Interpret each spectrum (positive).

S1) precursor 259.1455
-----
107.049[0.02]
182.097[0.03]
186.127[0.11] = C13H16N+ (loss of C2H3NO2)
188.070[0.07] = C11H10NO2+ (loss of C4H9N)
196.111[0.26] = C14H14N+ (loss of CH5NO2)
242.117[1.00] = C15H16NO2+ (loss of NH3)
259.144[0.10] = C15H19N2O2+ precursor
-----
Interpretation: Tentatively CCCC1NC(C(=O)O)Cc2c1[nH]c1ccccc21 (C15H18N2O2, [M+H]+). Retention time: 197 s.
Structure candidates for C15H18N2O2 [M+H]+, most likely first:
  CCCC1NC(C(=O)O)Cc2c1[nH]c1ccccc21: 0.52
  CCC1(C)NC(C(=O)O)Cc2c1[nH]c1ccccc21: 0.06
  CC(C)C1NC(C(=O)O)Cc2c1[nH]c1ccccc21: 0.03
  something else: 0.39

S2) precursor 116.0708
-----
43.053[0.03]
70.065[1.00] = C4H8N+ (loss of CH2O2)
74.937[0.02]
89.037[0.06]
116.070[0.39] = C5H10NO2+ precursor
-----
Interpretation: C5H10NO2+; most likely C5H9NO2 as [M+H]+. No structure assigned. Retention time: 189 s.
Structure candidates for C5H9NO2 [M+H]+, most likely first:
  Proline, O=C(O)C1CCCN1: 0.16
  something else: 0.84

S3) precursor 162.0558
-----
63.023[0.08] = C5H3+ (loss of C4H5NO2)
65.038[0.10] = C5H5+ (loss of C4H3NO2)
68.997[0.09] = C3HO2+ (loss of C6H7N)
77.038[0.11] = C6H5+ (loss of C3H3NO2)
89.038[1.00] = C7H5+ (loss of C2H3NO2)
90.033[0.03]
92.048[0.02]
116.049[0.35] = C8H6N+ (loss of CH2O2)
144.044[0.04]
-----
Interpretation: Tentatively 2,4-Quinolinediol, Oc1cc(O)c2ccccc2n1 (C9H7NO2, [M+H]+). Likely class: Quinolines and derivatives. Retention time: 190 s.
Structure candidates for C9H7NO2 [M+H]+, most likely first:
  2,4-Quinolinediol, Oc1cc(O)c2ccccc2n1: 0.61
  2,8-Quinolinediol, O=c1ccc2cccc(O)c2[nH]1: 0.04
  something else: 0.35

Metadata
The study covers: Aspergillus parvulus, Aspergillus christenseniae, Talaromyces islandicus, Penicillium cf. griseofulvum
Instrument: 6545 Q-TOF LC/MS
Title: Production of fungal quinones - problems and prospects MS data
